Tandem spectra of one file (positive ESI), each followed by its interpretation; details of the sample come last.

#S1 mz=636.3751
183.1491	100	C10H19N2O+
636.3757	100	precursor
70.0648	44	C4H8N+
376.2230	37
120.0807	34	C8H10N+
211.1448	32	C11H19N2O2+
233.1643	23	C14H21N2O+
279.1706	22	C15H23N2O3+
217.1353	3
Annotation: Best ion formula, uncertain: C35H50N5O6+. RT = 8.8 min.
Possible structures for C35H49N5O6 [M+H]+ (probability): CCC(C)C(NC(=O)C(N)Cc1ccccc1)C(=O)N1CCCC1C(=O)NC(CC(C)C)C(=O)NC(Cc1ccccc1)C(=O)O (in silico) (8%); CCC(C)C(NC(=O)C1CCCN1C(=O)C(O)C(Cc1ccccc1)NC(=O)CCc1ccccc1)C(=O)NC(C(N)=O)C(C)C (3%); not listed (89%)

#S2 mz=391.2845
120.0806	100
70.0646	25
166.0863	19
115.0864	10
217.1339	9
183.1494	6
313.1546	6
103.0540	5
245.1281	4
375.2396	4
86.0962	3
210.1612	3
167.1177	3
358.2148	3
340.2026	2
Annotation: By mass alone: 115.0864 C5H11N2O+, 70.0646 C4H8N+. RT = 9.6 min

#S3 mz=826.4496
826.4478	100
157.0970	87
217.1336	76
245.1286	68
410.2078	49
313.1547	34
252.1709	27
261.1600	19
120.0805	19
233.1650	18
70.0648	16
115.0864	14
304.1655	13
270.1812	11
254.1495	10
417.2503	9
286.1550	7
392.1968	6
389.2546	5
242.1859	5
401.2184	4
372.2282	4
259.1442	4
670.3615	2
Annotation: By mass alone: 115.0864 C5H11N2O+, 70.0648 C4H8N+. RT = 9.9 min

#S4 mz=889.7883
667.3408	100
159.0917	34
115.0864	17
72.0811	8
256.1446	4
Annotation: By mass alone: 115.0864 C5H11N2O+, 72.0811 C4H10N+. RT = 11.2 min

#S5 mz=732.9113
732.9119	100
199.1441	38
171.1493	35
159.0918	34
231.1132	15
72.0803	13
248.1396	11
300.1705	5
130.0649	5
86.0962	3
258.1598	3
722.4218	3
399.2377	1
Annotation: By mass alone: 86.0962 C5H12N+, 72.0803 C4H10N+. RT = 11.2 min

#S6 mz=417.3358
417.3361	100	precursor
399.3253	25	C27H43O2+ (H2O lost)
81.0694	18	C6H9+
175.1124	14	C12H15O+
95.0844	13	C7H11+
107.0849	13	C8H11+
135.1174	9	C10H15+
157.1008	9	C12H13+
147.1176	9	C11H15+
191.1071	6	C12H15O2+
219.2119	5	C16H27+
Annotation: Likely formula C27H44O3 ([M+H]+, ion C27H45O3+). RT = 11.6 min.
Possible structures for C27H44O3 [M+H]+ (probability): 3beta,26-dihydroxycholest-5-en-7-one, CC(CO)CCCC(C)C1CCC2C3C(=O)C=C4CC(O)CCC4(C)C3CCC12C (13%); 7-keto-25-hydroxycholesterol, CC(CCCC(C)(C)O)C1CCC2C3C(=O)C=C4CC(O)CCC4(C)C3CCC12C (4%); CC(CCC(C)(C)O)C1CCC2C3C(=O)C=C4CC(C)(O)CCC4(C)C3CCC12C (3%); not listed (80%)

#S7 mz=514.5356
514.5339	100	precursor
240.2686	89	C16H34N+
422.4726	57	C29H60N+ (C7H8 lost)
91.0542	38	C7H7+
212.2367	5	C14H30N+
Annotation: Tentatively benzyl-methyl-di(tetradecyl)azanium, CCCCCCCCCCCCCC[N+](C)(CCCCCCCCCCCCCC)Cc1ccccc1 or a related isomer (C36H68N, [M]+). RT = 19.4 min.
Possible structures for C36H68N [M]+ (probability): benzyl-methyl-di(tetradecyl)azanium, CCCCCCCCCCCCCC[N+](C)(CCCCCCCCCCCCCC)Cc1ccccc1 (52%); not listed (48%)

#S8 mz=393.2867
376.2592	100	C21H34N3O3+ (NH3 lost)
302.1866	17
292.2016	16	C16H26N3O2+
209.1286	5	C11H17N2O2+
Annotation: [M+NH4]+ of C21H33N3O3; best candidate, uncertain: CC(C)(C)C(=O)Nc1cc(NC(=O)C(C)(C)C)cc(NC(=O)C(C)(C)C)c1. RT = 20.0 min.
Possible structures for C21H33N3O3 [M+NH4]+ (probability): CC(C)(C)C(=O)Nc1cc(NC(=O)C(C)(C)C)cc(NC(=O)C(C)(C)C)c1 (65%); N-[3,5-bis(2-methylbutanoylamino)phenyl]-2-methylbutanamide, CCC(C)C(=O)Nc1cc(NC(=O)C(C)CC)cc(NC(=O)C(C)CC)c1 (5%); not listed (30%)

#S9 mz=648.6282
264.2690	100	C18H34N+
630.6145	15	C42H80NO2+ (H2O lost)
252.2689	12	C17H34N+
628.6007	9
82.0648	2
Annotation: Probably Cer 42:2;O2, C42H81NO3, as [M+H]+. RT = 22.1 min

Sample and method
Mass spectrometer: impact II
Extract: ethyl acetate liquid-liquid
Run type: medium control
Medium: SCFM2
Treatment: vehicle (DMSO)
Time: 48 h
Dataset: Burkholderia trimethoprim SCFM2vsLB
Accession: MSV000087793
